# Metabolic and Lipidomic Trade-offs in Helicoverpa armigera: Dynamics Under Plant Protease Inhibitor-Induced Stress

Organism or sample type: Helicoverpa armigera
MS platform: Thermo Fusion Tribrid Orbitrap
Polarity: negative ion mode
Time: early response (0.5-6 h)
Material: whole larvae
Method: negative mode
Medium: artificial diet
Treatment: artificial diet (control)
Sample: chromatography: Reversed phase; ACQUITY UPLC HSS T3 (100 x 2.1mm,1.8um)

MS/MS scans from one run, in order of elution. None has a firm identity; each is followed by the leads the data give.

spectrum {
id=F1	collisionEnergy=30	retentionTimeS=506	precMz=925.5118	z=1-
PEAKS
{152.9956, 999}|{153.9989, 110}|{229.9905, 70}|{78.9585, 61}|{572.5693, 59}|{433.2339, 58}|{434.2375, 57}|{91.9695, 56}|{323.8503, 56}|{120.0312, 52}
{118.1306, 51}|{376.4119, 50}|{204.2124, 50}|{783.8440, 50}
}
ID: DLCL 36:4, CCCCCC=CC=CCCCCCCCCC(=O)OCC(O)COP(=O)(O)OCC(O)COP(=O)(O)OCC(O)COC(=O)CCCCCCCCC=CC=CCCCCC or a close isomer (C45H82O15P2, [M-H]-). Class: Glycerophospholipids. The selected precursor is its M+2 isotope peak. (p = 0.92)

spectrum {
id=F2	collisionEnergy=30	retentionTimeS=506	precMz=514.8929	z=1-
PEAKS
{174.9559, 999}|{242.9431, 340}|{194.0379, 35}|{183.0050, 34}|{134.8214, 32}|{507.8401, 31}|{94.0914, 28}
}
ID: Reads as inorganic or metal-containing ion. A better scan would help confirm this. (p = 0.78)

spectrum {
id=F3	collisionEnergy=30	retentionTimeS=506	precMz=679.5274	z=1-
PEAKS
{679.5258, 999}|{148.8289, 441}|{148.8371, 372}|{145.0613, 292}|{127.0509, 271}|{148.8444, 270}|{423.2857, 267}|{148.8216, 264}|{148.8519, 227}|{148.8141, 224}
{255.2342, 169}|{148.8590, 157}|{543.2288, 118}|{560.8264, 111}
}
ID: Ion formula C39H71N2O7-; adduct and structure open. A better scan would help confirm this. Much of the strong signal is not assigned to this ion.

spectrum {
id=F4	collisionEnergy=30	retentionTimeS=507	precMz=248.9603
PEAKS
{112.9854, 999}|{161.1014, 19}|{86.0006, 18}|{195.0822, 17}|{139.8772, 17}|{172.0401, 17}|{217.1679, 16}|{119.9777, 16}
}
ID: Reads as inorganic or metal-containing ion. (p = 0.65)

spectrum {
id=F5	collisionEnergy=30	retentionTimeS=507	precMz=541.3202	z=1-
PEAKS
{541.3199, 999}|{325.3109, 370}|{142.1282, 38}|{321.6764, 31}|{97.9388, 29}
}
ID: Best ion formula, uncertain: C29H49O7S-. (p = 0.54).
Peak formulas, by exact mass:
325.3109 = C21H41O2-
541.3199 = precursor
Structure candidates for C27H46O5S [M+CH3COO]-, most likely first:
larsucosterol, CC(CCCC(C)(C)O)C1CCC2C3CC=C4CC(OS(=O)(=O)O)CCC4(C)C3CCC12C (0.34)
other (0.66)

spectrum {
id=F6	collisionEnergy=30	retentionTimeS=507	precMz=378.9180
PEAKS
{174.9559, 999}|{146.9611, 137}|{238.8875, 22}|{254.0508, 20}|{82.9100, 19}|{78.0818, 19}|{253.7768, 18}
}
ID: Reads as inorganic or metal-containing ion. (p = 0.65)

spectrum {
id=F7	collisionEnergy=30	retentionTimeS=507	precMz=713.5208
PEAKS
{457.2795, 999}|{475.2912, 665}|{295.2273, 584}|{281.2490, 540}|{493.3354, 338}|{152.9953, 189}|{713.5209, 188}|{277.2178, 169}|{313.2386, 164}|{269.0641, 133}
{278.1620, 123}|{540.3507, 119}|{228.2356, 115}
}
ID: C40H73O10-; most likely C40H74O10 as [M-H]-. No structure assigned. (p = 0.71).
Peak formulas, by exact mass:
277.2178 = C18H29O2-
281.2490 = C18H33O2-
295.2273 = C18H31O3-
313.2386 = C18H33O4-
457.2795 = C24H41O8-
475.2912 = C24H43O9-
713.5209 = precursor

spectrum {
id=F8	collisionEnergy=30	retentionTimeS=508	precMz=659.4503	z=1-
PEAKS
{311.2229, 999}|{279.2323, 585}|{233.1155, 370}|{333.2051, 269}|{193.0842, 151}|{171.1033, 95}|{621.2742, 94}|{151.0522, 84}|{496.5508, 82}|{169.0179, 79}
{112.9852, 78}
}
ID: Best ion formula, uncertain: C37H64NaO8-. This ion alone may not settle the call. (p = 0.80).
Peak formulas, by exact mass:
112.9852 = C2H2NaO4-
171.1033 = C9H15O3-
193.0842 = C9H14NaO3-
233.1155 = C12H18NaO3-
279.2323 = C18H31O2-
311.2229 = C18H31O4-
333.2051 = C18H30NaO4-

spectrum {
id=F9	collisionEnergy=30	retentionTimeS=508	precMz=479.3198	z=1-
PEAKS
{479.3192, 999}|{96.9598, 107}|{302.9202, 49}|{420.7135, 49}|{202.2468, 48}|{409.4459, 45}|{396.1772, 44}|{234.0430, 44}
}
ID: Tentatively CC(C)C(C)CCC(C)C1CCC2C3CC=C4CC(OS(=O)(=O)O)CCC4(C)C3CCC12C or a related isomer (C28H48O4S, [M-H]-).

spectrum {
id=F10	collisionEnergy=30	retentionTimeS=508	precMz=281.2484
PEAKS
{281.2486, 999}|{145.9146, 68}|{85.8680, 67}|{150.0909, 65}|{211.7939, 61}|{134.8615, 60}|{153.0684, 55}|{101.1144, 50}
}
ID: Best ion formula, uncertain: C18H33O2-.

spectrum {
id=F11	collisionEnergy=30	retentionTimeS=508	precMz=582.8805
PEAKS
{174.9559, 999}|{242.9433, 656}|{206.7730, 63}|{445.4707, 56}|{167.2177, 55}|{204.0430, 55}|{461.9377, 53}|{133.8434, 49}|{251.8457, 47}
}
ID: Reads as inorganic or metal-containing ion. (p = 0.65)

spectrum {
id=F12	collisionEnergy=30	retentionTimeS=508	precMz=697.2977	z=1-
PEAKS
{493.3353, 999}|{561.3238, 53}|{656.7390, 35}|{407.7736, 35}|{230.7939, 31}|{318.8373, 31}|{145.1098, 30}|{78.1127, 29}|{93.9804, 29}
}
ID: Ranked ion formulas (unconfirmed): C36H45N2O12- 0.17.

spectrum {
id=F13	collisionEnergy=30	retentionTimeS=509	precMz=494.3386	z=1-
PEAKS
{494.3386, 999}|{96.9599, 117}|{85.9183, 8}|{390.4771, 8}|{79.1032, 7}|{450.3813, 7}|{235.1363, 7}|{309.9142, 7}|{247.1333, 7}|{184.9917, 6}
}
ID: Likely beta-Sitosteryl sulfate, CCC(CCC(C)C1CCC2C3CC=C4CC(OS(=O)(=O)O)CCC4(C)C3CCC12C)C(C)C or a close isomer (C29H50O4S, [M-H]-). Class: Steroids and steroid derivatives. The selected precursor is its M+1 isotope peak. (p = 0.75)

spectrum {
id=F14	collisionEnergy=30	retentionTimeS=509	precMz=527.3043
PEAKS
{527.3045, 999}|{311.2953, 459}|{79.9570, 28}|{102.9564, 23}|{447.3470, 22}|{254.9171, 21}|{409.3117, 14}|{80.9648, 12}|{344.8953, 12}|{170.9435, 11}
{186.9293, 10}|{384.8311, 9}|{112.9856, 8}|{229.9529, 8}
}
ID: C28H47O7S-; most likely C28H48O7S as [M-H]-. No structure assigned. (p = 0.89).
Peak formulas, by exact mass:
311.2953 = C20H39O2-
447.3470 = C28H47O4- (loss of SO3)
527.3045 = precursor

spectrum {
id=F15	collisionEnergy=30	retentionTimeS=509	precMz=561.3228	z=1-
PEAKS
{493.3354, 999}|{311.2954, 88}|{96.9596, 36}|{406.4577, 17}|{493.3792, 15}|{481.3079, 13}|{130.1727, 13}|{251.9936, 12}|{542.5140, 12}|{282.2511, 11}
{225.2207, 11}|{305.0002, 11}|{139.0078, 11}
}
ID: Best ion formula, uncertain: C30H50NaO6S-. This ion alone may not settle the call. (p = 0.59).
Peak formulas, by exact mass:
311.2954 = C20H39O2-

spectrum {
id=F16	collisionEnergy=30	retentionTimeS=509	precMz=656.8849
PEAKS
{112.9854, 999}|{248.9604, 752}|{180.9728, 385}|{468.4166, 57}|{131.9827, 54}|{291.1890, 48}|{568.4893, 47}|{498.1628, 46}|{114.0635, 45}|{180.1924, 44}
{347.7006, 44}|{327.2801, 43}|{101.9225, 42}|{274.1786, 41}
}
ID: Reads as inorganic or metal-containing ion. (p = 0.80)

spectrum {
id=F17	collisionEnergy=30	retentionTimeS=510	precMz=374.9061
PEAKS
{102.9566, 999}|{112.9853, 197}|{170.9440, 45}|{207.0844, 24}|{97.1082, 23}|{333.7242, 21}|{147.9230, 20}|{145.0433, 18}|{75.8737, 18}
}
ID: Reads as salt cluster ion (C5H5O10ClNa5-). (p = 0.97)

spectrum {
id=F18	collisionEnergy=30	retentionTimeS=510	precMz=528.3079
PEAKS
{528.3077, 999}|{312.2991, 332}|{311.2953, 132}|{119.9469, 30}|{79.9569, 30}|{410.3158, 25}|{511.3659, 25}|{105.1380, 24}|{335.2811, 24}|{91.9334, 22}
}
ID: Best ion formula, uncertain: C28H47O7S-. The selected precursor is its M+1 isotope peak.

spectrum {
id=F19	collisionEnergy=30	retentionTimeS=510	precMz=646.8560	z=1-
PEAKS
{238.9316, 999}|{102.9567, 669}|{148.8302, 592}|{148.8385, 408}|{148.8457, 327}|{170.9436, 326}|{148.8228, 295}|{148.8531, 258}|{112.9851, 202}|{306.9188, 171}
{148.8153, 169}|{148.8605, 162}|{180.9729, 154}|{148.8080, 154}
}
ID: Reads as inorganic or metal-containing ion. (p = 0.80)

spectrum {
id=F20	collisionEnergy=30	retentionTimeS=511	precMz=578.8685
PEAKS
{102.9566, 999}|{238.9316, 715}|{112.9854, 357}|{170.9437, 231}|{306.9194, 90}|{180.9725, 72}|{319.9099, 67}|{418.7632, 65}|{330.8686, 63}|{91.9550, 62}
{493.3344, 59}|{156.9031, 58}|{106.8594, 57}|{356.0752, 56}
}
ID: Reads as inorganic or metal-containing ion. (p = 0.80)

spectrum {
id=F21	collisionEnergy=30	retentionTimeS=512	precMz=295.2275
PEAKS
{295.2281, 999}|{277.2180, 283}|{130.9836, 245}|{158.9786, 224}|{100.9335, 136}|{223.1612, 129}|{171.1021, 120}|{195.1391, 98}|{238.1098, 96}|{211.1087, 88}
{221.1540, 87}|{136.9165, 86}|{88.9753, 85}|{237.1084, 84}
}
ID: Ion formula C18H31O3-; adduct and structure open.

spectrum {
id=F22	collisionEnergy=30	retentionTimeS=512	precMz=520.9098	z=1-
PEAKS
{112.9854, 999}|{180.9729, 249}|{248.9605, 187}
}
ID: Reads as inorganic or metal-containing ion. (p = 0.80)

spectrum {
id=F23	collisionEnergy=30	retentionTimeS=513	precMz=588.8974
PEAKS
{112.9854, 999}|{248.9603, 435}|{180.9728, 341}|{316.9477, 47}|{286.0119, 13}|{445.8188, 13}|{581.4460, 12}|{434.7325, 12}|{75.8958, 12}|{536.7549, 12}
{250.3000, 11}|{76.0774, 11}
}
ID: Reads as inorganic or metal-containing ion. (p = 0.80)

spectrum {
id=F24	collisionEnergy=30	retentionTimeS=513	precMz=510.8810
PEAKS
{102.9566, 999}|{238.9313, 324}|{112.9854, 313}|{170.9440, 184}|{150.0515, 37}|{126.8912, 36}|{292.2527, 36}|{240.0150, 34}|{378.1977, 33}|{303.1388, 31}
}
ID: Reads as inorganic or metal-containing ion. (p = 0.80)

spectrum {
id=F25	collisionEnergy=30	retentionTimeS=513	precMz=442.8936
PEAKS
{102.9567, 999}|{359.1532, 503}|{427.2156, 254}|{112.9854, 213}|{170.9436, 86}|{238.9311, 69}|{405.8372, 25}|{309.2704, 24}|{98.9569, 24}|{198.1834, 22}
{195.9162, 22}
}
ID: Reads as inorganic or metal-containing ion. (p = 0.80) The spectrum may be mixed.

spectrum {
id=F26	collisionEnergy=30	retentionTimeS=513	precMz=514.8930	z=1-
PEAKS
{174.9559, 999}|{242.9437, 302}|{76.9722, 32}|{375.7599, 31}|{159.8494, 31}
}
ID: Reads as inorganic or metal-containing ion. (p = 0.65)

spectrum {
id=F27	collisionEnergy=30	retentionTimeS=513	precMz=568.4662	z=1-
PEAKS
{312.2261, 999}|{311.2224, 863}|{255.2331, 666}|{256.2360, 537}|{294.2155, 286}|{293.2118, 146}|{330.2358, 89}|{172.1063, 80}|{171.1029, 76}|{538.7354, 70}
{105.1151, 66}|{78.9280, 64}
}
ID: Ion formula C34H63O6-; adduct and structure open. The selected precursor is its M+1 isotope peak.

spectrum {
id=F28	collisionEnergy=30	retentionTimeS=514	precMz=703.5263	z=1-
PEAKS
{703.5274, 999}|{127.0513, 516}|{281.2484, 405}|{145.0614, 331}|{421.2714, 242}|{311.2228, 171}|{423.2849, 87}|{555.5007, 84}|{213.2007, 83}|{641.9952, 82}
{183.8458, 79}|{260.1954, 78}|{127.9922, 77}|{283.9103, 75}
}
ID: Best ion formula, uncertain: C41H71N2O7-. (p = 0.66).
Peak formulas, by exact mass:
127.0513 = C5H7N2O2-
145.0614 = C5H9N2O3-
281.2484 = C18H33O2-
311.2228 = C18H31O4-
421.2714 = C23H37N2O5-
423.2849 = C23H39N2O5-
555.5007 = C34H67O5-
703.5274 = precursor

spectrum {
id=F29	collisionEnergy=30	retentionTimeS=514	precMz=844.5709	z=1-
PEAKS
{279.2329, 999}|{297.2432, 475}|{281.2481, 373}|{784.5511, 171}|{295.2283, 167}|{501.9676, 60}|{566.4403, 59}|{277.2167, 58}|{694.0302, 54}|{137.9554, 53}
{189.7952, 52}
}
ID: Probably PC 36:3;O, C44H82NO9P, as [M+HCOO]-. (p = 0.87).
Peak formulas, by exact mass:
277.2167 = C18H29O2-
279.2329 = C18H31O2-
281.2481 = C18H33O2-
295.2283 = C18H31O3-
297.2432 = C18H33O3-
566.4403 = C33H60NO6-
784.5511 = C43H79NO9P- (loss of C2H4O2)
